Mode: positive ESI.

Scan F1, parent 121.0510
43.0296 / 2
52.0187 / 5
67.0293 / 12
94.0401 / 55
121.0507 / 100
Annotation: Likely Purine, c1ncc2nc[nH]c2n1 (C5H4N4, [M+H]+).
Peak assignments: 52.0187: C3H2N+ (C2H3N3 lost); 67.0293: C3H3N2+ (C2H2N2 lost); 94.0401: C4H4N3+ (HCN lost); 121.0507: C5H5N4+ precursor
Possible structures for C5H4N4 [M+H]+ (probability): 86% Purine, c1ncc2nc[nH]c2n1; 14% other

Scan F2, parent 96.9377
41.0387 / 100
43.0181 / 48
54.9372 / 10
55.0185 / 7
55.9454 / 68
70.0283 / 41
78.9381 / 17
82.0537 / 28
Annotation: Reads as inorganic or metal-containing ion.

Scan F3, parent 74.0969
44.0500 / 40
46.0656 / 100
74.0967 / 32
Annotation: The ion is C4H12N+. May be an in-source fragment.
Peak assignments: 44.0500: C2H6N+ (C2H6 lost); 46.0656: C2H8N+ (C2H4 lost); 74.0967: C4H12N+ precursor

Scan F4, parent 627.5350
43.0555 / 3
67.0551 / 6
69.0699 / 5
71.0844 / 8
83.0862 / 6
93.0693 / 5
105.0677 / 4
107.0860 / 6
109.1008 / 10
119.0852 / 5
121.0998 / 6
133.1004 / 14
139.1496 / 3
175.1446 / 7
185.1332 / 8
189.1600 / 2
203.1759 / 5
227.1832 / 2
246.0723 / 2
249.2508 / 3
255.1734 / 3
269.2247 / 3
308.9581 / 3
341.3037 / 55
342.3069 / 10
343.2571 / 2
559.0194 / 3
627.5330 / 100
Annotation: Best ion formula, uncertain: C41H71O4+.
Peak assignments: 67.0551: C5H7+; 69.0699: C5H9+; 83.0862: C6H11+; 93.0693: C7H9+; 107.0860: C8H11+; 109.1008: C8H13+; 119.0852: C9H11+; 133.1004: C10H13+; 185.1332: C14H17+; 255.1734: C18H23O+; 341.3037: C21H41O3+; 627.5330: C41H71O4+ precursor

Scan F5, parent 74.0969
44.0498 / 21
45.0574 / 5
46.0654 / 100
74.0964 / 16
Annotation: The ion is C4H12N+.
Peak assignments: 44.0498: C2H6N+ (C2H6 lost); 46.0654: C2H8N+ (C2H4 lost); 74.0964: C4H12N+ precursor

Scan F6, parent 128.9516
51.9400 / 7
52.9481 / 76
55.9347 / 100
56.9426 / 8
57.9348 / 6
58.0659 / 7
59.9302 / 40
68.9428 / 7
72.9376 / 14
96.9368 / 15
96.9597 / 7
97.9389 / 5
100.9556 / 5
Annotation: Reads as inorganic or metal-containing ion.

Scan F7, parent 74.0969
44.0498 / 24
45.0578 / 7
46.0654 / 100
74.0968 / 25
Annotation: The ion is C4H12N+. May be an in-source fragment.
Peak assignments: 44.0498: C2H6N+ (C2H6 lost); 46.0654: C2H8N+ (C2H4 lost); 74.0968: C4H12N+ precursor

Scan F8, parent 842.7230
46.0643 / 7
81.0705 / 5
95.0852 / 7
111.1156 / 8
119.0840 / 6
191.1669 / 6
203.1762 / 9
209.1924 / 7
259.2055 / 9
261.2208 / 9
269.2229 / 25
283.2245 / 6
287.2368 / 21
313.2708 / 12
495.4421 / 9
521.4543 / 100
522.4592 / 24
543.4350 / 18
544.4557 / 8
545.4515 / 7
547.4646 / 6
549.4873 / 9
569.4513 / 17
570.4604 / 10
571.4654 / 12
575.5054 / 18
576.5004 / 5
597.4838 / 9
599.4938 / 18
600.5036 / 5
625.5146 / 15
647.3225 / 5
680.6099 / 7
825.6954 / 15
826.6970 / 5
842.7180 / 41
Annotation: Neutral losses: NH3 to 825.6954. Fragments with one fitting formula: 95.0852 C7H11+, 81.0705 C6H9+. No confident formula. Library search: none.

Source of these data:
Sample origin: Homo sapiens
Mass spectrometer: 6545 Q-TOF LC/MS
Study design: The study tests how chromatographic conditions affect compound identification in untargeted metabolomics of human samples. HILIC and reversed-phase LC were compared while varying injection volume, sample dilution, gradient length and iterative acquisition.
Dose: 15 uL injection
Dataset: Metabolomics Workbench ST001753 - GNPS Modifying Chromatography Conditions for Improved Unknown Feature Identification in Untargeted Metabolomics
